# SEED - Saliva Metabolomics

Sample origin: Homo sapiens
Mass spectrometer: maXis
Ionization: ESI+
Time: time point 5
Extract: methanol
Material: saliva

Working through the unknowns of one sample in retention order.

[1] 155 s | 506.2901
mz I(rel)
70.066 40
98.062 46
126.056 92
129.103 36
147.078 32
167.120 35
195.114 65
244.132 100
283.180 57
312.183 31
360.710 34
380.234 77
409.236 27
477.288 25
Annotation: By mass alone: 129.103 C6H13N2O+, 70.066 C4H8N+.

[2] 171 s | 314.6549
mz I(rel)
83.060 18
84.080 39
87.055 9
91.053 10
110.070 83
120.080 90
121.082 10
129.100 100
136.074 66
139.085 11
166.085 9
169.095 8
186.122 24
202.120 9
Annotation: By mass alone: 87.055 C3H7N2O+, 84.080 C5H10N+.

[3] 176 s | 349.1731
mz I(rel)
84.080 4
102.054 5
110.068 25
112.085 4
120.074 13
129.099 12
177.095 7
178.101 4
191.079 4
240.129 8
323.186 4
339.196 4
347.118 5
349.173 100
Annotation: By mass alone: 102.054 C4H8NO2+, 84.080 C5H10N+.

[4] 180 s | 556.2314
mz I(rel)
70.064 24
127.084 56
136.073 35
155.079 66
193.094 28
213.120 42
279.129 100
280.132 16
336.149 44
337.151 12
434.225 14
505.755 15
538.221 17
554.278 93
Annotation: Losses from the precursor: H2O to 538.221. By mass alone: 70.064 C4H8N+.

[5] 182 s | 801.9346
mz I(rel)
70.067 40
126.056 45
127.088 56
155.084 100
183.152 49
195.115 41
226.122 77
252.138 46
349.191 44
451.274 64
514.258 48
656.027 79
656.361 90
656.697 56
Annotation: No confident match or formula.

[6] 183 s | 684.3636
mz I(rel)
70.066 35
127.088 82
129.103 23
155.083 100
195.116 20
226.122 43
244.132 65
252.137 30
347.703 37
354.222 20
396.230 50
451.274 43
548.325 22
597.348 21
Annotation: By mass alone: 129.103 C6H13N2O+.

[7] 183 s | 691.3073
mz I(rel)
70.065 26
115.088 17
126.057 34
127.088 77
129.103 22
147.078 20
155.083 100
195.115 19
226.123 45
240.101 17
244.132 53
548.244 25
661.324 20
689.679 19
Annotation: By mass alone: 129.103 C6H13N2O+, 115.088 C5H11N2O+, 70.065 C4H8N+.

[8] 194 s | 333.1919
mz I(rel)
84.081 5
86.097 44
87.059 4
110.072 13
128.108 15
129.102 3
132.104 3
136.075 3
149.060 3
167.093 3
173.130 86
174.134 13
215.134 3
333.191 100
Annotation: By mass alone: 128.108 C7H14NO+, 86.097 C5H12N+, 84.081 C5H10N+.

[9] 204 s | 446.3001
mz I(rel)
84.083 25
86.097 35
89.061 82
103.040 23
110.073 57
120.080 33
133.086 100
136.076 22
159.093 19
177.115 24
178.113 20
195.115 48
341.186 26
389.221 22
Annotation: By mass alone: 136.076 C8H10NO+, 89.061 C4H9O2+, 86.097 C5H12N+.

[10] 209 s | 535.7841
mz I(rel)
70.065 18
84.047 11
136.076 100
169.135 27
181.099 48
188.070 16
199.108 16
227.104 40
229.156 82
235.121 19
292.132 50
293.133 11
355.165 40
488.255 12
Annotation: By mass alone: 169.135 C9H17N2O+, 70.065 C4H8N+.

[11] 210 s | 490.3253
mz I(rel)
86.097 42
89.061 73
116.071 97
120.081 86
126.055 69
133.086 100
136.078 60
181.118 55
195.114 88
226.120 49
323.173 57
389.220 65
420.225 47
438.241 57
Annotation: By mass alone: 120.081 C8H10N+, 116.071 C5H10NO2+, 86.097 C5H12N+.

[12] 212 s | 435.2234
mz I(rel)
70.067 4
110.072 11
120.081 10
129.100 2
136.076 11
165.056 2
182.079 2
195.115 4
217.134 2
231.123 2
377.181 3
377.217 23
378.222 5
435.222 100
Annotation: Ion formula probably C21H31N4O6+. Another ion of the same compound would help confirm this.
Fragment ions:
- 110.072 C5H8N3+
- 120.081 C8H10N+
- 136.076 C8H10NO+
- 195.115 C15H15+
- 217.134 C13H17N2O+
- 377.181 C18H25N4O5+ (C3H6O lost)
- 377.217 C19H29N4O4+ (C2H2O2 lost)
- 435.222 C21H31N4O6+ precursor

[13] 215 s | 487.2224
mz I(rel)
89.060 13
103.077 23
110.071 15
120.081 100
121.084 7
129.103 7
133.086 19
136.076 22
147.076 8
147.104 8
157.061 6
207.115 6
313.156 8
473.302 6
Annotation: Ion C24H31N4O7+, likely [M+H]+ of C24H30N4O7; structure open.
Fragment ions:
- 110.071 C5H8N3+
- 120.081 C8H10N+
- 129.103 C6H13N2O+
- 136.076 C8H10NO+
- 147.076 C5H11N2O3+
- 157.061 C6H9N2O3+
- 207.115 C16H15+
Candidates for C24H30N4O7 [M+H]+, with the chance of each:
- NC(CO)C(=O)NC(CO)C(=O)NC(Cc1ccccc1)C(=O)NC(Cc1ccccc1)C(=O)O (in silico) 0.21
- something else 0.79

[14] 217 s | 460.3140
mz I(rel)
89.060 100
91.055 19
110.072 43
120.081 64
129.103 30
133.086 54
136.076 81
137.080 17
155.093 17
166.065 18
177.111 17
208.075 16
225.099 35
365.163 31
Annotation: By mass alone: 129.103 C6H13N2O+, 120.081 C8H10N+, 91.055 C7H7+, 89.060 C4H9O2+.

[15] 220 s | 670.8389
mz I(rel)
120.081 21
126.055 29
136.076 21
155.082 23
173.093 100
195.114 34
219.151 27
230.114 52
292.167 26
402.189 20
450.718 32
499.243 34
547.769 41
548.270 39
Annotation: By mass alone: 120.081 C8H10N+.

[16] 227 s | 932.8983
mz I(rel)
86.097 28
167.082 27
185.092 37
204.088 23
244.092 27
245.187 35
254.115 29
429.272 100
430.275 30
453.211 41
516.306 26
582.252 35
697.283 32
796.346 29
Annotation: By mass alone: 86.097 C5H12N+.

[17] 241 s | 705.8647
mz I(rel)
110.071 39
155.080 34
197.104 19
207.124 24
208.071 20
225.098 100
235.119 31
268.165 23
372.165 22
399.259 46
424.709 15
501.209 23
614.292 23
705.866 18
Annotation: No confident match or formula.

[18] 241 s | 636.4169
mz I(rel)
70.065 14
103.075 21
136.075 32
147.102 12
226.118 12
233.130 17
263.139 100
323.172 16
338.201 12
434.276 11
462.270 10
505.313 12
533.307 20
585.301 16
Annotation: Ion formula probably C28H62NO14+. The call may need more than this one scan.

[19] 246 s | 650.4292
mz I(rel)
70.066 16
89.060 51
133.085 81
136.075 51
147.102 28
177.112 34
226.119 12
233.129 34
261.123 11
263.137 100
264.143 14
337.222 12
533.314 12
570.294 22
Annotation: By mass alone: 89.060 C4H9O2+, 70.066 C4H8N+.

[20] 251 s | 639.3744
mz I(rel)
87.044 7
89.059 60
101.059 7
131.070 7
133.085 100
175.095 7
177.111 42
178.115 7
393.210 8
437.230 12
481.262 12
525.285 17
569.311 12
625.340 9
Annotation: By mass alone: 89.059 C4H9O2+, 87.044 C4H7O2+.

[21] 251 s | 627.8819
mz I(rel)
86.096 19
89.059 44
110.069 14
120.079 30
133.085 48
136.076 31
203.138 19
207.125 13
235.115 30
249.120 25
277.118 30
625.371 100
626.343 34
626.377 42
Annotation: By mass alone: 89.059 C4H9O2+, 86.096 C5H12N+.

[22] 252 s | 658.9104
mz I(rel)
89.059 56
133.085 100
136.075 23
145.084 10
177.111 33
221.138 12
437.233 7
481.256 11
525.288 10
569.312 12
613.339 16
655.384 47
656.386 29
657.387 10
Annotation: By mass alone: 89.059 C4H9O2+.

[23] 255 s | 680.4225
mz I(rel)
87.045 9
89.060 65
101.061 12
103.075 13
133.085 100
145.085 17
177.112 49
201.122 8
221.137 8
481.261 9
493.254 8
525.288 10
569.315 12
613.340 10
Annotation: By mass alone: 101.061 C5H9O2+, 89.060 C4H9O2+, 87.045 C4H7O2+.

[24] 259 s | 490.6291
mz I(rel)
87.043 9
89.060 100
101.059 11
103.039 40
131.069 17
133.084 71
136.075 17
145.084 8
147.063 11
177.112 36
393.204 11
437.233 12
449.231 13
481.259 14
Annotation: By mass alone: 103.039 C4H7O3+, 89.060 C4H9O2+, 87.043 C4H7O2+.

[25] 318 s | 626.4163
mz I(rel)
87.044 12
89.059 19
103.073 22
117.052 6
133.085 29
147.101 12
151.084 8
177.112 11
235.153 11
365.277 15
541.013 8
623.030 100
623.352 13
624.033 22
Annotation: By mass alone: 89.059 C4H9O2+, 87.044 C4H7O2+.

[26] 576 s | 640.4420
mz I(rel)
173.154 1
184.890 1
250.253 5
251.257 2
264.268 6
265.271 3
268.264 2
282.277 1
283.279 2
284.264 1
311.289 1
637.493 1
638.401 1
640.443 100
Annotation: Ion formula probably C35H62NO9+.
Fragment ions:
- 173.154 C10H21O2+
- 250.253 C17H32N+
- 264.268 C18H34N+
- 268.264 C17H34NO+
- 282.277 C18H36NO+
- 640.443 C35H62NO9+ precursor

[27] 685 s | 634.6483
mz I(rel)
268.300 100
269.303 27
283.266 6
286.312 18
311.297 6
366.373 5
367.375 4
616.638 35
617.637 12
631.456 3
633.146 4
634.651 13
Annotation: Ion C42H84NO2+, likely [M+H]+ of C42H83NO2; structure open. A better scan would help confirm this.
Fragment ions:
- 268.300 C18H38N+
- 286.312 C18H40NO+
- 366.373 C24H48NO+
- 616.638 C42H82NO+ (H2O lost)
- 634.651 C42H84NO2+ precursor
Candidates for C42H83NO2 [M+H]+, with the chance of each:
- N-[(2S,3R)-3-hydroxyoctadecan-2-yl]tetracos-15-enamide, CCCCCCCCC=CCCCCCCCCCCCCCC(=O)NC(C)C(O)CCCCCCCCCCCCCCC 0.10
- CCCCCCCCC=CCCCCCCCCCCCCCC(=O)NCCCCCCCCCCCCCCCCCCO (in silico) 0.05
- something else 0.85
